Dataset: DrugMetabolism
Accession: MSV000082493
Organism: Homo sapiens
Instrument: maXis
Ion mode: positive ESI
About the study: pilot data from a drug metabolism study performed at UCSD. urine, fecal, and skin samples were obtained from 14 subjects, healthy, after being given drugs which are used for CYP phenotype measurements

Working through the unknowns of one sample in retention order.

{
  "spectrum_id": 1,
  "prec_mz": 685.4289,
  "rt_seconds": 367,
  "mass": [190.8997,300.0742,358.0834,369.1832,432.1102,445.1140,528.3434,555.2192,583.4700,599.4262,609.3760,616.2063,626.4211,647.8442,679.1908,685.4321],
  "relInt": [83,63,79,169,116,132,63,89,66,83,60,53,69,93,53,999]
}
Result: Best ion formula, uncertain: C42H63NaO4P+. Another ion of the same compound would help confirm this.

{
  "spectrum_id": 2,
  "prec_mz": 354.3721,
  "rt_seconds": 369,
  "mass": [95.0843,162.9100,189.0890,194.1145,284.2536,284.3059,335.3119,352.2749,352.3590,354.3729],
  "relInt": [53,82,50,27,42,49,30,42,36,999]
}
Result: Best ion formula, uncertain: C23H48NO+. This scan alone may not settle the call.

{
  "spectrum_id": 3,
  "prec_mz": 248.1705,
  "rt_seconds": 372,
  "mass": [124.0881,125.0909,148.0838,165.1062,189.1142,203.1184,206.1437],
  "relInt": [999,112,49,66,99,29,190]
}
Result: Best ion formula, uncertain: C12H19N6+. What was isolated is the M+1 isotope of that ion. Confidence 0.90.

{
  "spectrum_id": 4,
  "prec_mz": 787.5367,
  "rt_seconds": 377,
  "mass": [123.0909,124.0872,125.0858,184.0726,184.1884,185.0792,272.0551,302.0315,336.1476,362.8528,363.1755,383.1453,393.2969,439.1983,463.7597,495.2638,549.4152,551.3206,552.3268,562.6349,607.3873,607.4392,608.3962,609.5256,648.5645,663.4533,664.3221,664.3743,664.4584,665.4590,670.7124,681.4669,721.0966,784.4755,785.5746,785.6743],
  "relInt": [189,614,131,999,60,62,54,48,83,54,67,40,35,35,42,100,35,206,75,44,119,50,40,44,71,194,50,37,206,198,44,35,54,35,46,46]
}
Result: Best ion formula, uncertain: C42H77NO10P+. What was isolated is the M+1 isotope of that ion. Confidence 0.60.

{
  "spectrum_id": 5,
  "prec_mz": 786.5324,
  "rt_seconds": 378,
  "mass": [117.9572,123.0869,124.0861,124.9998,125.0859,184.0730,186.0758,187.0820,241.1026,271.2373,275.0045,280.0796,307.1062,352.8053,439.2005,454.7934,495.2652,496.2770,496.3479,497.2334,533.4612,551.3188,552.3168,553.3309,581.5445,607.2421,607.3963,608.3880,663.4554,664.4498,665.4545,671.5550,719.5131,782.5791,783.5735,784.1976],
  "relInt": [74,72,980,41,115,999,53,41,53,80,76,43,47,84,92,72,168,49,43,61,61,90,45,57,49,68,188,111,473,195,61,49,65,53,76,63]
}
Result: Best ion formula, uncertain: C42H77NO10P+. Class: Glycerophospholipids. This scan alone may not settle the call. Confidence 0.75.
Annotated peaks: 124.9998 C2H6O4P+; 241.1026 C19H13+; 307.1062 C16H20O4P+; 495.2652 C23H44O9P+; 496.2770 C26H43NO6P+; 607.3963 C31H60O9P+ loss of C11H17NO; 608.3880 C30H59NO9P+ loss of C12H18O; 663.4554 C35H68O9P+ loss of C7H9NO

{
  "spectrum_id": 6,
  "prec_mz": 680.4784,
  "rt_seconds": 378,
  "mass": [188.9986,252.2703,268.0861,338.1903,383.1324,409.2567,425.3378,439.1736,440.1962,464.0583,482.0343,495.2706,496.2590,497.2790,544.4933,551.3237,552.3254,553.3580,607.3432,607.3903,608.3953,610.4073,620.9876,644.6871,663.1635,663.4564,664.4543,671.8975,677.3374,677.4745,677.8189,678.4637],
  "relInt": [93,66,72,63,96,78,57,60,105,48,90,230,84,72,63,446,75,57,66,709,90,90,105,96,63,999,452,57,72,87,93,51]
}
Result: Tentatively Tris(2,4-di-tert-butylphenyl)phosphate, CC(C)(C)c1ccc(OP(=O)(Oc2ccc(C(C)(C)C)cc2C(C)(C)C)Oc2ccc(C(C)(C)C)cc2C(C)(C)C)c(C(C)(C)C)c1 or a related isomer (C42H63O4P, [M+NH4]+). Confidence 0.56.
Possible structures for C42H63O4P [M+NH4]+ (probability): Tris(2,4-di-tert-butylphenyl)phosphate, CC(C)(C)c1ccc(OP(=O)(Oc2ccc(C(C)(C)C)cc2C(C)(C)C)Oc2ccc(C(C)(C)C)cc2C(C)(C)C)c(C(C)(C)C)c1 (0.47); none of these (0.53)
Annotated peaks: 338.1903 C25H24N+; 440.1962 C25H31NO4P+; 496.2590 C29H39NO4P+ loss of C13H28; 497.2790 C30H42O4P+ loss of C12H25N; 551.3237 C34H48O4P+ loss of C8H19N; 607.3903 C38H56O4P+ loss of C4H11N; 663.4564 C42H64O4P+ loss of NH3

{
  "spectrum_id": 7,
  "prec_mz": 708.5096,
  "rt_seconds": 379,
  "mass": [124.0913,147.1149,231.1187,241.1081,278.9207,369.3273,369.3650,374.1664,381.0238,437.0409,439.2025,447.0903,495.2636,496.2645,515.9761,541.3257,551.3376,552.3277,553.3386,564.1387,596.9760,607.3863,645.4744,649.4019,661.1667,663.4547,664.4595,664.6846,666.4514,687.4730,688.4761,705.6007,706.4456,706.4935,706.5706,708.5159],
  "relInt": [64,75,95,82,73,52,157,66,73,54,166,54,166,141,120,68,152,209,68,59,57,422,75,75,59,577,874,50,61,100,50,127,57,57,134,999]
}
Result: Best ion formula, uncertain: C37H75NO9P+. This scan alone may not settle the call. Confidence 0.62.
Annotated peaks: 147.1149 C11H15+; 439.2025 C19H36O9P+; 496.2645 C22H43NO9P+; 551.3376 C27H52O9P+ loss of C10H23N; 552.3277 C26H51NO9P+ loss of C11H24; 663.4547 C35H68O9P+ loss of C2H7N; 708.5159 precursor

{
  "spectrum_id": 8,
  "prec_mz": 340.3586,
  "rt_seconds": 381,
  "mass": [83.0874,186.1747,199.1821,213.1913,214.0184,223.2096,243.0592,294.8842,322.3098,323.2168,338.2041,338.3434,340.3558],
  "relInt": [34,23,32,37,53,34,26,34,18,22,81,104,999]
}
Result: Best ion formula, uncertain: C22H46NO+. This scan alone may not settle the call.

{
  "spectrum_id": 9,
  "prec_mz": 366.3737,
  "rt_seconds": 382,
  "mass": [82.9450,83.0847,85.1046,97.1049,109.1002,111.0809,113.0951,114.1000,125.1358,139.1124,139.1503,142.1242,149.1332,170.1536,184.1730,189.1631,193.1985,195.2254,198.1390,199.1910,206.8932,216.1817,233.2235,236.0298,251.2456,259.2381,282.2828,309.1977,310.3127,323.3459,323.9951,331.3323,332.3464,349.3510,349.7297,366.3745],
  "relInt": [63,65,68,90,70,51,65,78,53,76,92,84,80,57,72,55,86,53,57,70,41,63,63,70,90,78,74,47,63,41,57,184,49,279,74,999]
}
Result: Best ion formula, uncertain: C24H48NO+.

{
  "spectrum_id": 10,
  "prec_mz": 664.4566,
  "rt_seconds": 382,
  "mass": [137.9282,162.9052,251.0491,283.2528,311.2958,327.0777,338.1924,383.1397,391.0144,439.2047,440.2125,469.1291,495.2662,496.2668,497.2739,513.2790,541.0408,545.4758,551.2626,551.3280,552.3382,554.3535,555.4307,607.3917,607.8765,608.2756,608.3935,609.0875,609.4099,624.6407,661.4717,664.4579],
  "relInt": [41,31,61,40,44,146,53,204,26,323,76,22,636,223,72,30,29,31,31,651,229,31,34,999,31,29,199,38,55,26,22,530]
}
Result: Tentatively Tris(2,4-di-tert-butylphenyl)phosphate, CC(C)(C)c1ccc(OP(=O)(Oc2ccc(C(C)(C)C)cc2C(C)(C)C)Oc2ccc(C(C)(C)C)cc2C(C)(C)C)c(C(C)(C)C)c1 or a related isomer (C42H63O4P, [M+H]+). What was isolated is the M+1 isotope of that ion. Confidence 0.51.

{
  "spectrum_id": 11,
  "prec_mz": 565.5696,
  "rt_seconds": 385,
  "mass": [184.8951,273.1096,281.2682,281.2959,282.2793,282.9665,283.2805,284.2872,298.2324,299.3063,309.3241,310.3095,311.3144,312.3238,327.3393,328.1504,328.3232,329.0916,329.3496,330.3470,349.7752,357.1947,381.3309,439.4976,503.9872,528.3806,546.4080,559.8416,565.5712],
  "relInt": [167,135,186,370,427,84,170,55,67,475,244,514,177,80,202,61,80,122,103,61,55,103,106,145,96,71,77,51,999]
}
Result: Candidate ion formulas, none certain: C36H73N2O2+, score 0.14.

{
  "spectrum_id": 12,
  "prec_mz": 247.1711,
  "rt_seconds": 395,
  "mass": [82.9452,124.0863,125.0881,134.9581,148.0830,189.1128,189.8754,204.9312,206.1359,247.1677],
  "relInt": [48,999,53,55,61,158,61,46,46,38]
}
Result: Best ion formula, uncertain: C16H23O2+. This scan alone may not settle the call. Confidence 0.76.

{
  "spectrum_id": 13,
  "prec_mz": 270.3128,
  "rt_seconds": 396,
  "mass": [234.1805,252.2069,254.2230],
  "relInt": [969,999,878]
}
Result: Best ion formula, uncertain: C18H40N+. This scan alone may not settle the call.

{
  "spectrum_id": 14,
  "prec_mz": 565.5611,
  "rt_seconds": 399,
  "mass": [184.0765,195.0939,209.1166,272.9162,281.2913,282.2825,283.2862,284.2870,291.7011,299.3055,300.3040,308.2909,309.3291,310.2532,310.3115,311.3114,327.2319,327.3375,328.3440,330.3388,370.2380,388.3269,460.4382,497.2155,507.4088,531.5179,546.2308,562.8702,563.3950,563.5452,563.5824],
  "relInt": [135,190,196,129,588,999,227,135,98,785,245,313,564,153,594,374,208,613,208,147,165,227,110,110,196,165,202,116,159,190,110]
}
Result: Composition C36H73N2O2+; not identified further. This scan alone may not settle the call.

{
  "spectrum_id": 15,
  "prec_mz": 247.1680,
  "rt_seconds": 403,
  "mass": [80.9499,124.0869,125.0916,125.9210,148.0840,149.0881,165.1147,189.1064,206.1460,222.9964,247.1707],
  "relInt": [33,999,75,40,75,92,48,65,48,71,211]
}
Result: Best ion formula, uncertain: C12H19N6+. This scan alone may not settle the call. Confidence 0.90.
Annotated peaks: 124.0869 C6H10N3+ loss of C6H9N3

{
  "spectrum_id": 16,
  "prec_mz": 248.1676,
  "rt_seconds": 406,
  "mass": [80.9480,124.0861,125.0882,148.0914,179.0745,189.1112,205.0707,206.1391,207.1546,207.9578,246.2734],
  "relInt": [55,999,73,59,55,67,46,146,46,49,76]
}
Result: Best ion formula, uncertain: C12H19N6+. What was isolated is the M+1 isotope of that ion. Confidence 0.84.
